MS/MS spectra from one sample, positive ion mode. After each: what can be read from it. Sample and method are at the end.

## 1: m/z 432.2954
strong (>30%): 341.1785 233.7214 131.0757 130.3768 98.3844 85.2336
Tentative composition C22H42NO7+. This scan alone may not settle the call. Much of the strong signal is not assigned to this ion. It comes off at 6.5 min. Energy setting: 30.

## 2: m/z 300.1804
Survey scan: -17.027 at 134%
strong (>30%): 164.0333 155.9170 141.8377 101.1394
Tentative composition C15H26NO5+. This scan alone may not settle the call. Much of the strong signal is not assigned to this ion. It comes off at 6.5 min. Energy setting: 30.

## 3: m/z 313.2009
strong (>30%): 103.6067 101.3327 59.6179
Tentative composition C17H29O5+. This ion alone may not settle the call. Much of the strong signal is not assigned to this ion. It comes off at 6.5 min. Energy setting: 30.

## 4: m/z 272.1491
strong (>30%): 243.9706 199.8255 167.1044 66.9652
The ion is C13H22NO5+. This scan alone may not settle the call. Much of the strong signal is not assigned to this ion. It comes off at 6.5 min. Energy setting: 30.

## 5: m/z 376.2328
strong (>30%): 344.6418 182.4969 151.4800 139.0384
Tentative composition C18H34NO7+. This scan alone may not settle the call. Much of the strong signal is not assigned to this ion. It comes off at 6.5 min. Energy setting: 30.

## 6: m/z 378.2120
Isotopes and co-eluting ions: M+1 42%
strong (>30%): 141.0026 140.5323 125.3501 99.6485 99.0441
Tentative composition C17H32NO8+. This scan alone may not settle the call. Estimated probability 0.89. It comes off at 6.5 min. Energy setting: 30.
Ranked candidates for C17H28O8 [M+NH4]+: 0.15 C(OCC(COCC1CO1)(COCC1CO1)COCC1CO1)C1CO1; 0.85 none of these
Peaks: 141.0026 C2H5O7+; 99.0441 C5H7O2+

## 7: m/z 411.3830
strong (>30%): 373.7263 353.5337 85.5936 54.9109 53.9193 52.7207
Tentative composition C26H51O3+. This scan alone may not settle the call. Much of the strong signal is not assigned to this ion. It comes off at 6.5 min. Energy setting: 30.

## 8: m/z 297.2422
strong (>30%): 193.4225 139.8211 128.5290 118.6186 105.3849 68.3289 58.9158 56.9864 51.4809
Tentative composition C18H33O3+. This scan alone may not settle the call. Much of the strong signal is not assigned to this ion. It comes off at 6.5 min. Energy setting: 30.

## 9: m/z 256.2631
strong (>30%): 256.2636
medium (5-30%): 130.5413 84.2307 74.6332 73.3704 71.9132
Tentative composition C16H34NO+. May be an in-source fragment. Much of the strong signal is not assigned to this ion. It comes off at 6.5 min. Energy setting: 30.

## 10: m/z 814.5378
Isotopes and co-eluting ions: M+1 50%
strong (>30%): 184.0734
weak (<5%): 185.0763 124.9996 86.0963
Tentative composition C47H77NO8P+. It comes off at 6.6 min. Energy setting: 30.
Peaks: 184.0734 C5H15NO4P+

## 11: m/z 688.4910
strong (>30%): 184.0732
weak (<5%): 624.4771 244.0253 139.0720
Tentative composition C37H71NO8P+. It comes off at 6.6 min. Energy setting: 30.
Peaks: 184.0732 C5H15NO4P+

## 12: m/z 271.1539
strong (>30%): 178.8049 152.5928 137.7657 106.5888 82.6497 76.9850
Tentative composition C14H23O5+. This ion alone may not settle the call. Much of the strong signal is not assigned to this ion. It comes off at 6.6 min. Energy setting: 30.

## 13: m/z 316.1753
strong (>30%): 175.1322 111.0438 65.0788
The ion is C15H26NO6+. This scan alone may not settle the call. Estimated probability 0.91. It comes off at 6.6 min. Energy setting: 30.
Peaks: 175.1322 C9H19O3+ (C6H7NO3 lost); 111.0438 C6H7O2+

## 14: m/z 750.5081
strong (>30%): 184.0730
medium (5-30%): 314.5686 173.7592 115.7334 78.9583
Tentative composition C42H73NO8P+. This scan alone may not settle the call. Estimated probability 0.78. It comes off at 6.6 min. Energy setting: 30.
Peaks: 184.0730 C5H15NO4P+; 78.9583 O3P+

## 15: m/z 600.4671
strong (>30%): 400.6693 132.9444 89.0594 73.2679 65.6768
The ion is C30H66NO10+. This scan alone may not settle the call. Much of the strong signal is not assigned to this ion. It comes off at 6.6 min. Energy setting: 30.

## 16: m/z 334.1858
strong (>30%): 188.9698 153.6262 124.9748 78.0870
The ion is C15H28NO7+. This scan alone may not settle the call. Much of the strong signal is not assigned to this ion. It comes off at 6.6 min. Energy setting: 30.

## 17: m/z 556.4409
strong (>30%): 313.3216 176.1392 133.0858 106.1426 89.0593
C28H62NO9+; most likely C28H58O9 as [M+NH4]+. No structure assigned. This scan alone may not settle the call. Estimated probability 0.71. It comes off at 6.6 min. Energy setting: 30.
Ranked candidates for C28H58O9 [M+NH4]+: 0.27 Octaethylene glycol monododecyl ether, CCCCCCCCCCCCOCCOCCOCCOCCOCCOCCOCCOCCO; 0.05 CCCCCCOCCOCCOCCOCCOCCOCCOCCOCCOCCCCCC; 0.04 CCCCCCCOCCOCCOCCOCCOCCOCCOCCOCCOCCCCC; 0.64 none of these
Peaks: 133.0858 C6H13O3+; 89.0593 C4H9O2+

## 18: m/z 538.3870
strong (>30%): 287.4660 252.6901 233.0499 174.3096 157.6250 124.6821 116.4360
Tentative composition C27H57NO7P+. This scan alone may not settle the call. Much of the strong signal is not assigned to this ion. It comes off at 6.6 min. Energy setting: 30.

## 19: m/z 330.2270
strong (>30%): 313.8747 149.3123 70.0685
Tentative composition C17H32NO5+. This scan alone may not settle the call. Much of the strong signal is not assigned to this ion. It comes off at 6.6 min. Energy setting: 30.

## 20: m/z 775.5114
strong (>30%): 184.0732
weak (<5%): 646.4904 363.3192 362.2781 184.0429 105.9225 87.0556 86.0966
Tentative composition C44H73NO8P+. The selected precursor is its M+1 isotope peak. Estimated probability 0.77. It comes off at 6.6 min. Energy setting: 30.

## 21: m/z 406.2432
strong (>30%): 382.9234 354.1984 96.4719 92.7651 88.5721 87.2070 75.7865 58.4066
Tentative composition C19H36NO8+. This scan alone may not settle the call. Much of the strong signal is not assigned to this ion. It comes off at 6.6 min. Energy setting: 30.

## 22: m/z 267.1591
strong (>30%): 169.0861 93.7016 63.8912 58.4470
The ion is C15H23O4+. This scan alone may not settle the call. Much of the strong signal is not assigned to this ion. It comes off at 6.6 min. Energy setting: 30.

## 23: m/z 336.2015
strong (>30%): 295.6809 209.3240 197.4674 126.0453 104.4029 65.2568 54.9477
Tentative composition C15H30NO7+. This scan alone may not settle the call. Much of the strong signal is not assigned to this ion. It comes off at 6.6 min. Energy setting: 30.

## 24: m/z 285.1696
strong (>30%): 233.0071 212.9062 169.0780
Tentative composition C15H25O5+. This ion alone may not settle the call. Much of the strong signal is not assigned to this ion. It comes off at 6.6 min. Energy setting: 30.

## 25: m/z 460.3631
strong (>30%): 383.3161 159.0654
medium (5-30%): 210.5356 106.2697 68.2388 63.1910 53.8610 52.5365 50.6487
Tentative composition C25H50NO6+. It comes off at 6.6 min. Energy setting: 30.
Peaks: 383.3161 C23H43O4+ (C2H7NO2 lost); 159.0654 C7H11O4+

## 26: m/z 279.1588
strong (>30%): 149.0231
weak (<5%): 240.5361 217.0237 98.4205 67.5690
The ion is C16H23O4+. Likely class: Benzene and substituted derivatives. This scan alone may not settle the call. Estimated probability 0.98. It comes off at 6.6 min. Energy setting: 30.
Ranked candidates for C16H22O4 [M+H]+: 0.23 Dibutyl phthalate, CCCCOC(=O)c1ccccc1C(=O)OCCCC; 0.04 Octyl hydrogen phthalate, CCCCCCCCOC(=O)c1ccccc1C(=O)O; 0.04 Diisobutyl phthalate, CC(C)COC(=O)c1ccccc1C(=O)OCC(C)C; 0.69 none of these
Peaks: 149.0231 C8H5O3+ (C8H18O lost)

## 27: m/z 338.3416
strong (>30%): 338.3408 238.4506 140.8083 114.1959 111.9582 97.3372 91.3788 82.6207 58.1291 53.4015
The ion is C22H44NO+. This scan alone may not settle the call. Much of the strong signal is not assigned to this ion. It comes off at 6.6 min. Energy setting: 30.

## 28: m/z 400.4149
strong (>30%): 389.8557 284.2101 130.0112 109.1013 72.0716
The ion is C25H54NO2+. This ion alone may not settle the call. Much of the strong signal is not assigned to this ion. It comes off at 6.6 min. Energy setting: 30.

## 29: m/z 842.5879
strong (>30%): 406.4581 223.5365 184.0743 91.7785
Tentative composition C46H85NO10P+. This scan alone may not settle the call. It comes off at 6.6 min. Energy setting: 30.

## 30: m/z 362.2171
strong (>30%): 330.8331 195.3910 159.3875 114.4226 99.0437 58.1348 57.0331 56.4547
Tentative composition C17H32NO7+. This scan alone may not settle the call. Much of the strong signal is not assigned to this ion. It comes off at 6.6 min. Energy setting: 30.

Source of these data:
Organism or sample type: Caenorhabditis elegans
Mass spectrometer: Thermo Orbitrap ID-X Tribrid
Time: day 1 adult
Method: positive mode lipidomics, C18
Medium: NGM plates with OP50, 51 mM NaCl
Genotype: wild type
Material: whole worms (day 1 adults)
Sample: sample source: C.Elegans tissue
Project: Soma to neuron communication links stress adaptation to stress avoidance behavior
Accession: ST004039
